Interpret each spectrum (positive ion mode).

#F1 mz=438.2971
85.0950 15
101.0202 14
103.0423 11
108.9961 12
111.0877 14
113.9873 15
122.0918 12
130.0956 15
132.0712 10
184.1334 15 C10H18NO2+
198.8504 10
223.1449 16 C10H24O3P+
242.1768 10
247.2205 10
266.2844 100 C18H36N+
267.2843 27
269.0682 12
284.2950 22 C18H38NO+
285.3033 10
287.1261 10
312.0839 10
346.2520 11 C18H37NO3P+ (loss of C3H8O3)
351.1854 12
364.2589 11 C18H39NO4P+ (loss of C3H6O2)
364.3220 14
365.2484 10
419.1463 10
423.3445 10
Result: The ion is C21H45NO6P+. This scan alone may not settle the call. RT = 6.9 min

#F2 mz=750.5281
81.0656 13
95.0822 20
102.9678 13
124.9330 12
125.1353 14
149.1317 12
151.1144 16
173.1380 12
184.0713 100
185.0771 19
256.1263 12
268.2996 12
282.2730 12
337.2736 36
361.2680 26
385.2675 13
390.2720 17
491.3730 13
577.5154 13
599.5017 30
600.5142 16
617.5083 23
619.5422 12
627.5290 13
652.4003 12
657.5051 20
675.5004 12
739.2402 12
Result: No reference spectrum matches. No formula scored well. Low-mass fragments fit 173.1380 C7H17N4O+, 149.1317 C11H17+. RT = 8.8 min

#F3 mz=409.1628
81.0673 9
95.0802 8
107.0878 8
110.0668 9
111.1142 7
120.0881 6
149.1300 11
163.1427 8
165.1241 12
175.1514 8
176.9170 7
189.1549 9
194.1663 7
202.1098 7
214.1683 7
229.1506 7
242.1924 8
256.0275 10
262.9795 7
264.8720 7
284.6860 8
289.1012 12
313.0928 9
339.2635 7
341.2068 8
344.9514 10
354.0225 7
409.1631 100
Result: Tentative composition C22H26NaO6+. RT = 5.6 min

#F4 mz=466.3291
88.0808 13
98.9829 13 H4O4P+
133.0831 15
141.9926 14
155.0092 14 C3H8O5P+
157.1012 11 C12H13+
165.1117 10
170.1614 11
179.1082 10
183.0996 10 C10H15O3+
265.1121 10
268.2935 8
294.2777 11 C19H36NO+
294.3150 100 C20H40N+
295.3191 22
295.7328 12
297.0779 14
302.1531 10
309.0301 9
312.3252 42 C20H42NO+
313.3315 10
323.2699 11 C17H40O3P+
345.2551 10 C19H38O3P+
365.1850 9
392.2931 17 C20H43NO4P+ (loss of C3H6O2)
394.3342 9
428.2888 9
448.3085 19
Result: Tentatively the lipid LPE O-18:1 (C23H48NO6P, [M+H]+). RT = 7.6 min

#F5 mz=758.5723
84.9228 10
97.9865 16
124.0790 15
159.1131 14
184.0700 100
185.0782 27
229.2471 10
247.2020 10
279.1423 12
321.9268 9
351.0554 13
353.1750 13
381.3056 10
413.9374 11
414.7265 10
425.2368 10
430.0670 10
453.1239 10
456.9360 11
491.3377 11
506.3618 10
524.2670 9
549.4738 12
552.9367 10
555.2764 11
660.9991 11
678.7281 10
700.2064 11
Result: Tentative composition C42H81NO8P+. RT = 7.0 min

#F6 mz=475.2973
91.0512 9
97.0285 12
137.0102 8
143.0484 8 C10H7O+
151.0728 11
175.0106 9
189.0317 9
211.1218 8
215.1354 8
251.0446 54 C12H12O4P+
251.1004 8
252.0516 16
253.1698 8
292.0756 9
307.0513 10
307.1069 100 C16H20O4P+
307.1767 10
308.1121 14
309.1102 7
321.9411 7
331.2635 7
358.3145 7
363.1708 46 C20H28O4P+
365.1843 8 C20H30O4P+
418.1544 8
419.2339 8 C24H36O4P+ (loss of C4H8)
423.3123 7
436.3269 9
Result: Tentative composition C28H44O4P+. RT = 8.4 min.
Candidates for C28H43O4P [M+H]+, with the chance of each: 0.31 CC(C)(C)CC(C)(C)c1ccc(OP(=O)(O)Oc2ccc(C(C)(C)CC(C)(C)C)cc2)cc1; 0.13 bis(2,4-ditert-butylphenyl) hydrogen phosphate, CC(C)(C)c1ccc(OP(=O)(O)Oc2ccc(C(C)(C)C)cc2C(C)(C)C)c(C(C)(C)C)c1; 0.56 not listed

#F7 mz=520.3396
46.0354 9
50.0387 10
56.9369 11
86.0938 23
104.1036 26
105.1090 9
111.9169 11
124.9983 27 C2H6O4P+
130.1728 7
146.0117 9
153.1248 10
166.0638 10 C12H8N+
171.1010 9 C9H15O3+
184.0729 100
185.0732 19
186.0754 15
216.0342 8
258.1024 8
263.2439 9
273.0678 8
303.2522 9 C17H35O4+
315.2385 11
322.3196 8
329.9512 9
337.2795 11
399.1718 10
515.1760 10
520.3386 16 precursor
Result: Tentatively the lipid LPC 18:2 (C26H50NO7P, [M+H]+). RT = 6.5 min

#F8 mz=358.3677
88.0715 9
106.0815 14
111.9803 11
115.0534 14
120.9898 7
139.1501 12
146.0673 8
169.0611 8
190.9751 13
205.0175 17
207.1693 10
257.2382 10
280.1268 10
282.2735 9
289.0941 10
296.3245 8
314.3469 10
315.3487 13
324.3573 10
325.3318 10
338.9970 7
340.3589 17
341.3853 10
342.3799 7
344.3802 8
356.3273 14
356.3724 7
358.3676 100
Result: Tentative composition C22H48NO2+. RT = 7.6 min

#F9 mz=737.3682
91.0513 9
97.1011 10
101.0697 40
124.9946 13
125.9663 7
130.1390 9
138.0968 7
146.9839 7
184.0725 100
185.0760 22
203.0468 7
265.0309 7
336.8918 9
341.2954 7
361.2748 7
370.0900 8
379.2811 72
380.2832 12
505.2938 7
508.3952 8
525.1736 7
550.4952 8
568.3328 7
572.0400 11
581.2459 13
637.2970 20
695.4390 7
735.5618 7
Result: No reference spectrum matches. No formula scored well. Low-mass fragments fit 101.0697 C4H9N2O+, 97.1011 C7H13+. RT = 8.7 min

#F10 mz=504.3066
97.0991 6
102.0721 8
120.9646 23
145.9902 15
170.1586 8
176.9916 8 C3H7NaO5P+
177.0839 8
195.0018 25 C3H9NaO6P+
205.0970 8
214.9489 7
246.9897 8
247.2300 6
317.2362 7
337.1253 6
341.3038 83 C21H41O3+
342.3090 9
363.2817 7
381.2920 12
382.3039 7
421.0009 6
443.2559 16
444.2547 6
461.2635 100 C21H43NaO7P+ (loss of C2H5N)
462.0711 6
462.2722 21
463.2712 12
487.2751 6 C23H45NaO7P+ (loss of NH3)
504.3087 14 precursor
Result: Tentatively the lipid LPE 18:0 (C23H48NO7P, [M+Na]+). RT = 7.3 min

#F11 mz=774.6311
117.0705 11 C9H9+
121.0989 12
123.1156 11 C9H15+
157.0784 11
164.9300 12
166.0732 13
169.1021 12 C13H13+
183.2121 14
184.0722 100
185.0761 12
195.0031 12 C5H8O6P+
221.1451 12
238.8996 11
306.2818 11
307.2009 11 C15H32O4P+
340.1501 15 C13H27NO7P+
354.3293 12
373.2127 11
385.2672 13
437.1949 12
532.3815 12
573.0237 13
595.4615 13
606.3769 11
607.4690 12 C33H68O7P+
691.4857 12
771.6431 12
772.5970 12
Result: Probably PC O-36:1, C44H88NO7P, as [M+H]+. This scan alone may not settle the call. RT = 8.4 min

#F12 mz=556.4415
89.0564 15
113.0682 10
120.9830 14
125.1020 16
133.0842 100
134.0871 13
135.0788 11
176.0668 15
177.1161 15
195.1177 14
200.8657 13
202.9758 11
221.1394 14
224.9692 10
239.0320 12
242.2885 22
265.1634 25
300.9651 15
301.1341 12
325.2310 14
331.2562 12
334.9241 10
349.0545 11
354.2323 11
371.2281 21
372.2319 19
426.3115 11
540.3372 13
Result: C28H62NO9+; most likely C28H58O9 as [M+NH4]+. No structure assigned. RT = 7.4 min

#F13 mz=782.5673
86.0957 8 C5H12N+
116.1155 8
146.9840 21 C4H4O4P+
151.1609 8
160.9944 7
184.0717 100
204.0848 6 C8H14NO5+
242.8491 7
332.7415 7
337.1181 7 C17H22O5P+
352.2226 7 C16H35NO5P+
370.8974 7
373.1826 8
549.8378 7
574.4150 7
577.5156 7 C37H69O4+
578.5078 7
605.4844 7
721.4700 7
722.5222 7
723.4866 15
723.5294 8 C42H76O7P+ (loss of C2H5NO)
725.5142 11 C41H74O8P+ (loss of C3H7N)
725.5565 7
728.5298 8 C44H75NO5P+ (loss of 3 H2O)
780.5103 7
780.6381 7
782.5755 9 precursor
Result: Probably PC 36:4, C44H80NO8P, as [M+H]+. RT = 8.2 min

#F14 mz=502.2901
84.0786 10
120.9590 15
122.1030 9
135.1135 13
151.0754 10 C9H11O2+
161.0145 10
164.0135 11
176.9924 12 C3H7NaO5P+
195.0038 12
235.0930 11
304.9651 14
313.2780 38
323.2052 12
339.2897 49 C21H39O3+
340.2946 12
355.2096 9
360.2704 9
379.2769 13
382.2536 9
397.2840 9 C21H43NaO3P+
407.1711 10
418.2888 15
440.3184 10
441.2404 22
459.2471 100 C21H41NaO7P+ (loss of C2H5N)
460.2529 54
475.1959 10
502.2847 14 precursor
Result: Probably LPE 18:1, C23H46NO7P, as [M+Na]+. RT = 6.9 min

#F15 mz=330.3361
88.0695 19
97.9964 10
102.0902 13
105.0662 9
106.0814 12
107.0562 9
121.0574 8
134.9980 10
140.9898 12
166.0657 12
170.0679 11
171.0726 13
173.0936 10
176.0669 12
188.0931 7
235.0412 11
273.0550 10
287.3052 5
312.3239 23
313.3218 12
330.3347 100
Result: The ion is C20H44NO2+. RT = 6.9 min

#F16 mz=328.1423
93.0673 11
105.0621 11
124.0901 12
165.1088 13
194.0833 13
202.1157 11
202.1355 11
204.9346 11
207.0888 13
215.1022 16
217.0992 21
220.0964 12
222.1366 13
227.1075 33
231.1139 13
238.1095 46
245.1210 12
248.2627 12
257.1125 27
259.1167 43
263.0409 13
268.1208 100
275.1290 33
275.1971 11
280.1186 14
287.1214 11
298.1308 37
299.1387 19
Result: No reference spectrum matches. No formula scored well. Losses from the precursor: CH2O to 298.1308, C2H4O2 to 268.1208. RT = 5.5 min

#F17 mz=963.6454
115.0704 9
133.9768 10
140.0661 11
175.1345 9
184.0691 11
217.0672 9 C4H13N2O8+
301.1413 13
310.3102 9 C20H40NO+
341.3060 41
395.2819 10
441.3746 9
464.3157 24
465.3172 10
482.2290 13
482.3236 100
483.0151 11
483.3234 34
505.2851 11
506.9800 10
518.9604 10
525.2923 11
526.2807 22
526.3060 17
527.2806 13
579.5961 10
616.3015 14
638.2115 11
926.5054 11
Result: Tentative composition C46H97N2O14P2+. This scan alone may not settle the call. RT = 7.4 min

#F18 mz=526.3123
88.0355 10
89.0591 9 C4H9O2+
98.9798 17
99.9861 10
106.0504 9 C3H8NO3+
111.0815 10
124.9945 9
134.0687 9
155.0093 23 C3H8O5P+
167.1613 9
167.9790 8
173.0181 11
178.0904 10
179.0069 8
184.0734 14
210.1150 9
214.1016 10
230.0876 12
241.0771 10
282.2798 9 C18H36NO+
285.9757 9
313.0930 9
341.3043 100 C21H41O3+
342.3061 30
354.3025 18
358.7098 10
393.2881 10
421.2652 11
Result: Tentatively the lipid LPS 18:0 (C24H48NO9P, [M+H]+). RT = 7.2 min

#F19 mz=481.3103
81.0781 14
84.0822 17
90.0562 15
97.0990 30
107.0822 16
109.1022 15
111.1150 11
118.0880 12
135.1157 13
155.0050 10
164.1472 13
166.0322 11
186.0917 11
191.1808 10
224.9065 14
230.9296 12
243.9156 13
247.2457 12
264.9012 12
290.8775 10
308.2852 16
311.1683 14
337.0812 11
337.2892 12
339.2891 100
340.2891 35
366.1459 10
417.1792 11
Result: Tentative composition C23H47NO7P+. The selected precursor is its M+1 isotope peak. RT = 6.7 min

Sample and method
Species named by the depositors: Homo sapiens
Acquired on: maXis
Preparation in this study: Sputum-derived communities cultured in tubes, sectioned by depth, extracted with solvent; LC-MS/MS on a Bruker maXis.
This injection: treatment: untreated; material: sputum culture section
Project: 3D WinCF Tubes
